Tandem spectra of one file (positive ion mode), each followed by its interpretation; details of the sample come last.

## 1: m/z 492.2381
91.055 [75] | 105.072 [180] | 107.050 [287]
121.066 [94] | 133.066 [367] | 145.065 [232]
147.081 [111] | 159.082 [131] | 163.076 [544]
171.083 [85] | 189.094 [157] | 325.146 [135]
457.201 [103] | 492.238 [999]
Likely formula C29H30O6 ([M+NH4]+, ion C29H34NO6+). Elutes at 667 s.
Ranked candidates for C29H30O6 [M+NH4]+: 0.09 c1ccc(OCC2CO2)c(Cc2cccc(Cc3ccccc3OCC3CO3)c2OCC2CO2)c1; 0.06 CC(c1ccc(OCC2CO2)cc1)(c1ccc(OCC2CO2)cc1)c1ccc(OCC2CO2)cc1; 0.04 c1cc(OCC2CO2)ccc1Cc1ccc(Cc2ccc(OCC3CO3)cc2)c(OCC2CO2)c1; 0.81 none of these
Peak assignments: 91.055 = C7H7+; 107.050 = C7H7O+; 121.066 = C8H9O+; 133.066 = C9H9O+; 145.065 = C10H9O+; 147.081 = C10H11O+; 159.082 = C11H11O+; 163.076 = C10H11O2+; 325.146 = C20H21O4+; 457.201 = C29H29O5+ (loss of H2O + NH3); 492.238 = C29H34NO6+ precursor

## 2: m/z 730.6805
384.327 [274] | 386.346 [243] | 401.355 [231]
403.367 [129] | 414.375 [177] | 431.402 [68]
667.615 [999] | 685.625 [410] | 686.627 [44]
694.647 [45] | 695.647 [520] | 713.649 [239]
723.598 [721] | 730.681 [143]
Mass differences fit H2O + NH3 to 695.647, C2H7N to 685.625. Formula: undetermined. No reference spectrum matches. Elutes at 659 s.

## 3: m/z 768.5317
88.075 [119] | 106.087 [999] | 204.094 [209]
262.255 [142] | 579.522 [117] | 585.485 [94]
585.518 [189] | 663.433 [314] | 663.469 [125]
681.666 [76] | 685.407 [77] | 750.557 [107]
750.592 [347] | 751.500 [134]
By mass alone: 106.087 C4H12NO2+, 88.075 C4H10NO+. Formula: undetermined. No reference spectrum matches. Elutes at 656 s.

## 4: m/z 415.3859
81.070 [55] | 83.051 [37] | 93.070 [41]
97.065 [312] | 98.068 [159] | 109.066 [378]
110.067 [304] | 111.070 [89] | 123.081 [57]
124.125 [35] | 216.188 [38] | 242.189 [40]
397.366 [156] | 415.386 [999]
By mass alone: 93.070 C7H9+, 83.051 C5H7O+. Formula: undetermined. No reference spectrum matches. Elutes at 648 s.

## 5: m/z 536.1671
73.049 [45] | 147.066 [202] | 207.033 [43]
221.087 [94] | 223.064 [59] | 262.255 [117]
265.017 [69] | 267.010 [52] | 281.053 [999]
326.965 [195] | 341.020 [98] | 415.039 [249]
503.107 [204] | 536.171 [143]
Likely siloxane background ion. Elutes at 662 s.

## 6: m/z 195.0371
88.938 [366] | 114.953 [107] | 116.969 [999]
Likely inorganic or metal-containing ion. Elutes at 661 s.

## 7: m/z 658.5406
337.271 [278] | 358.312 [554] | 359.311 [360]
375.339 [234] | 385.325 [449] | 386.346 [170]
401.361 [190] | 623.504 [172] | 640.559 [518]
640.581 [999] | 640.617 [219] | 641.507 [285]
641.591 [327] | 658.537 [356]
Ion formula probably C41H72NO5+. Elutes at 646 s.

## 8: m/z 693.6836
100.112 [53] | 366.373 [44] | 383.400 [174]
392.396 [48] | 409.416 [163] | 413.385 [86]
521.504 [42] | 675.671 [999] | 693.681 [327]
Likely formula C44H88N2O3 ([M+H]+, ion C44H89N2O3+). Elutes at 647 s.

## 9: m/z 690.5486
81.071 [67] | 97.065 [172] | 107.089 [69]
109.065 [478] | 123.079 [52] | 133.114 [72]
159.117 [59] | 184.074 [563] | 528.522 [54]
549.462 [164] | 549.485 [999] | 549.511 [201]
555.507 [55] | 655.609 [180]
By mass alone: 159.117 C12H15+, 81.071 C6H9+. Candidate ion formulas, none certain: C38H77NO7P+ (score 0.18, explains 81%). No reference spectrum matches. Elutes at 649 s.

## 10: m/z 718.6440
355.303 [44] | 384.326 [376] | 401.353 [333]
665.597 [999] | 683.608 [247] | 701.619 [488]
Likely formula C44H80N2O4 ([M+NH4]+, ion C44H84N3O4+). Elutes at 662 s.
Ranked candidates for C44H80N2O4 [M+NH4]+: 0.30 CCCCCCC(O)CCCCCCCCCCC(=O)NCc1cccc(CNC(=O)CCCCCCCCCCC(O)CCCCCC)c1; 0.08 CCCCCCC(O)CCCCCCCCCCC(=O)NCc1ccc(CNC(=O)CCCCCCCCCCC(O)CCCCCC)cc1; 0.62 none of these
Peak assignments: 355.303 = C25H39O+; 401.353 = C26H45N2O+; 665.597 = C44H77N2O2+ (loss of 2 H2O + NH3); 683.608 = C44H79N2O3+ (loss of H2O + NH3); 701.619 = C44H81N2O4+ (loss of NH3)

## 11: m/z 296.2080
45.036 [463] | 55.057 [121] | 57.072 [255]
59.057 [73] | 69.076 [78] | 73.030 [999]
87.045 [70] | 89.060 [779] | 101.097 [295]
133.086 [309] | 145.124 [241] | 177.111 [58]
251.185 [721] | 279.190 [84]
Likely formula C13H26O6 ([M+NH4]+, ion C13H30NO6+). Elutes at 665 s.
Ranked candidates for C13H26O6 [M+NH4]+: 0.22 CCCCOCCOCCOCCOCCOC=O (in silico); 0.78 none of these
Peak assignments: 87.045 = C4H7O2+; 89.060 = C4H9O2+; 101.097 = C6H13O+; 133.086 = C6H13O3+; 145.124 = C8H17O2+; 177.111 = C8H17O4+; 251.185 = C12H27O5+ (loss of CH3NO)

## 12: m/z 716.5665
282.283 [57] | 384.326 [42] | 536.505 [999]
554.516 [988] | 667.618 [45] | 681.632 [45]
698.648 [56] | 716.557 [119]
Probably HexCer 34:0;O4, C40H79NO10, as [M+H-H2O]+. Elutes at 646 s.
Peak assignments: 384.326 = C26H42NO+; 536.505 = C34H66NO3+; 554.516 = C34H68NO4+

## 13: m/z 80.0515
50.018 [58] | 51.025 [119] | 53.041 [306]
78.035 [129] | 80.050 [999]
Ion formula C5H6N+; adduct and structure open. Elutes at 665 s.

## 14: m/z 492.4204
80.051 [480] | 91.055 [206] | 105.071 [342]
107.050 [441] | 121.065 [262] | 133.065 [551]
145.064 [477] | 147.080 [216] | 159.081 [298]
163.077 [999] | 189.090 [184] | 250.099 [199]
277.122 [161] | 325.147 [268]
Candidate ion formulas, none certain: C27H59NO4P+ (score 0.71, explains 78%). The first would be C27H58NO4P as [M+H]+. Under C27H59NO4P+: fragments: 147.080 C10H11O+, 133.065 C9H9O+, 121.065 C8H9O+, 107.050 C7H7O+, 105.071 C8H9+, 91.055 C7H7+, 80.051 C5H6N+. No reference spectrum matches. Elutes at 648 s.

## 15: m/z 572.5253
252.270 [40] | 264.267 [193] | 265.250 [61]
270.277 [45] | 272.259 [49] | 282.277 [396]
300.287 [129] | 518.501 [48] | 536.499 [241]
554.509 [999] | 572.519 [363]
Ion formula probably C34H70NO5+. Another ion of the same compound would help confirm this. Elutes at 654 s.

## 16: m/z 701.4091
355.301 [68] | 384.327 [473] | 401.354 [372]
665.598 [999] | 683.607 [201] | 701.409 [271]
Ion formula probably C42H63KO4P+. Another ion of the same compound would help confirm this. Elutes at 654 s.

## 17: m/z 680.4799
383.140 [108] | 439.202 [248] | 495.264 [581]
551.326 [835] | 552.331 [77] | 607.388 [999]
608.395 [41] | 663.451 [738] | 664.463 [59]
Likely Tris(2,4-di-tert-butylphenyl)phosphate, CC(C)(C)c1ccc(OP(=O)(Oc2ccc(C(C)(C)C)cc2C(C)(C)C)Oc2ccc(C(C)(C)C)cc2C(C)(C)C)c(C(C)(C)C)c1 (C42H63O4P, [M+NH4]+). Class: Organic phosphoric acids and derivatives. Elutes at 654 s.
Ranked candidates for C42H63O4P [M+NH4]+: 0.72 Tris(2,4-di-tert-butylphenyl)phosphate, CC(C)(C)c1ccc(OP(=O)(Oc2ccc(C(C)(C)C)cc2C(C)(C)C)Oc2ccc(C(C)(C)C)cc2C(C)(C)C)c(C(C)(C)C)c1; 0.04 tris(3,5-ditert-butylphenyl) phosphate, CC(C)(C)c1cc(OP(=O)(Oc2cc(C(C)(C)C)cc(C(C)(C)C)c2)Oc2cc(C(C)(C)C)cc(C(C)(C)C)c2)cc(C(C)(C)C)c1; 0.24 none of these
Peak assignments: 383.140 = C22H24O4P+; 439.202 = C26H32O4P+; 495.264 = C30H40O4P+; 551.326 = C34H48O4P+; 607.388 = C38H56O4P+ (loss of C4H11N); 663.451 = C42H64O4P+ (loss of NH3)

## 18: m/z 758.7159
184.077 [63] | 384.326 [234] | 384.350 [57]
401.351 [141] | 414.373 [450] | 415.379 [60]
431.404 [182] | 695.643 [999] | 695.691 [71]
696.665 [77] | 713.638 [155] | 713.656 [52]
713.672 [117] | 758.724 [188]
Candidate ion formulas, none certain: C48H92N3O3+ (score 0.54, explains 85%). The first would be C48H91N3O3 as [M+H]+. Under C48H92N3O3+: fragments: 713.656 C46H85N2O3+, 696.665 C47H86NO2+, 695.643 C46H83N2O2+, 431.404 C28H51N2O+, 401.351 C26H45N2O+, 384.350 C23H46NO3+, 184.077 C12H10NO+. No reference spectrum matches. Elutes at 657 s.

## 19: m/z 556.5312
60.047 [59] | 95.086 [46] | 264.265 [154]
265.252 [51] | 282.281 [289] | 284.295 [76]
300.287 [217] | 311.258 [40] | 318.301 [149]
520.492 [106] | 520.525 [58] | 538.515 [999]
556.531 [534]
Ion formula C34H70NO4+; adduct and structure open. This scan alone may not settle the call. Elutes at 662 s.

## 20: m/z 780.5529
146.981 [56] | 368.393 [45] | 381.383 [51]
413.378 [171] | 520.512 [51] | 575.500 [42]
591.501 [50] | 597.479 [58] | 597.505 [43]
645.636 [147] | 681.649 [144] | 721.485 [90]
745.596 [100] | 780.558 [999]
Ion formula probably C42H80NNaO8P+. Elutes at 647 s.

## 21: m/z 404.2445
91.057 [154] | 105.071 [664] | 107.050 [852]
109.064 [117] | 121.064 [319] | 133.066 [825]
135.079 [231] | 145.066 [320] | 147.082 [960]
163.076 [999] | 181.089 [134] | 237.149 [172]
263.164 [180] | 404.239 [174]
Likely formula C23H33NO5 ([M+H]+, ion C23H34NO5+). Elutes at 667 s.
Peak assignments: 105.071 = C8H9+; 107.050 = C7H7O+; 109.064 = C7H9O+; 121.064 = C8H9O+; 133.066 = C9H9O+; 145.066 = C10H9O+; 147.082 = C10H11O+; 163.076 = C10H11O2+; 237.149 = C14H21O3+; 263.164 = C16H23O3+

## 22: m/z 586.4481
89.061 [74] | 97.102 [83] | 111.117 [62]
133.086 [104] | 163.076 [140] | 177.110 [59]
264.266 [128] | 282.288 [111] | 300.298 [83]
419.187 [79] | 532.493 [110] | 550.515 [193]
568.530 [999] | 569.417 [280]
By mass alone: 111.117 C8H15+, 97.102 C7H13+, 89.061 C4H9O2+. Formula: undetermined. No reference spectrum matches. Elutes at 666 s.

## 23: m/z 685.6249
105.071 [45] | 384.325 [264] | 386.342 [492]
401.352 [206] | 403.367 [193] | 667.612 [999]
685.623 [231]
Likely formula C44H80N2O3 ([M+H]+, ion C44H81N2O3+). Class: Fatty Acyls. Elutes at 662 s.
Ranked candidates for C44H80N2O3 [M+H]+: 0.23 CCCCCCCCCCCCCCCCCC(=O)NCc1cccc(CNC(=O)CCCCCCCCCCC(O)CCCCCC)c1; 0.03 CCCCCCCCCCCCCCCCCC(=O)NCc1cccc(CNC(=O)CCCCCCCCCCCCCCCCCO)c1 (in silico); 0.74 none of these
Peak assignments: 105.071 = C8H9+; 384.325 = C26H42NO+; 386.342 = C26H44NO+; 401.352 = C26H45N2O+; 403.367 = C26H47N2O+; 667.612 = C44H79N2O2+ (loss of H2O); 685.623 = C44H81N2O3+ precursor

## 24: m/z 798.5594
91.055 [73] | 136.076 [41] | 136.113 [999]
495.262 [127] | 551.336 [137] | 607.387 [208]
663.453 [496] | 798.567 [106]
By mass alone: 136.113 C9H14N+, 91.055 C7H7+. Formula: undetermined. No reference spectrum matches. Elutes at 653 s.

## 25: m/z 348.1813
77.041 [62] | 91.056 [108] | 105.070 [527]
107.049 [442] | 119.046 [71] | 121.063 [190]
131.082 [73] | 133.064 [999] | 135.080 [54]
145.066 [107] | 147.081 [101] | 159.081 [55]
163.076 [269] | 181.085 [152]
Likely formula C19H22O5 ([M+NH4]+, ion C19H26NO5+). Elutes at 668 s.
Ranked candidates for C19H22O5 [M+NH4]+: 0.13 OCC(O)COc1ccc(Cc2ccc(OCC3CO3)cc2)cc1; 0.06 OCC(O)COc1ccccc1Cc1ccccc1OCC1CO1; 0.05 OCC(O)COc1ccccc1Cc1ccc(OCC2CO2)cc1; 0.76 none of these
Peak assignments: 105.070 = C8H9+; 107.049 = C7H7O+; 133.064 = C9H9O+; 135.080 = C9H11O+; 145.066 = C10H9O+; 147.081 = C10H11O+; 159.081 = C11H11O+; 163.076 = C10H11O2+; 181.085 = C10H13O3+

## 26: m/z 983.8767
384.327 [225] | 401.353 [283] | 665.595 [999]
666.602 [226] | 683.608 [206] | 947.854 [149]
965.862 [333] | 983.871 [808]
Mass differences fit H2O to 965.862, 2 H2O to 947.854. Formula: undetermined. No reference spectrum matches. Elutes at 649 s.

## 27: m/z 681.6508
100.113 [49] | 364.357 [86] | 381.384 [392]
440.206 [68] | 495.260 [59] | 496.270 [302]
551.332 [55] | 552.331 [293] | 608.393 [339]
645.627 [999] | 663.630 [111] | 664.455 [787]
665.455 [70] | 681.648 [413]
Likely formula C42H84N2O4 ([M+H]+, ion C42H85N2O4+). Elutes at 658 s.

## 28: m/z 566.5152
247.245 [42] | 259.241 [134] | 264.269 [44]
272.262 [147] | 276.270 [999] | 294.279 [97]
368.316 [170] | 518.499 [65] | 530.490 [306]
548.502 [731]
Likely formula C35H67NO4 ([M+H]+, ion C35H68NO4+). Class: Sphingolipids. Elutes at 657 s.
Peak assignments: 247.245 = C18H31+; 259.241 = C19H31+; 264.269 = C18H34N+; 276.270 = C19H34N+; 294.279 = C19H36NO+; 368.316 = C22H42NO3+; 518.499 = C34H64NO2+ (loss of CH4O2); 530.490 = C35H64NO2+ (loss of 2 H2O); 548.502 = C35H66NO3+ (loss of H2O)

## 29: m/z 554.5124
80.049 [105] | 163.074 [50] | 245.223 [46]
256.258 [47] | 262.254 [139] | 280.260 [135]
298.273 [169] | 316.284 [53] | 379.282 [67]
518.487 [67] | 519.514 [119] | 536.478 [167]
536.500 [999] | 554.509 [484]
Ion formula probably C34H68NO4+. Elutes at 644 s.
Peak assignments: 80.049 = C5H6N+; 163.074 = C10H11O2+; 262.254 = C18H32N+; 298.273 = C18H36NO2+; 316.284 = C18H38NO3+; 536.500 = C34H66NO3+ (loss of H2O)

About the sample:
Source given for the study: unidentified soil organisms
MS platform: TripleTOF 5600
Method: positive mode, TripleTOF 5600
Material: soil
Study: Nitrogen deposition soil samples
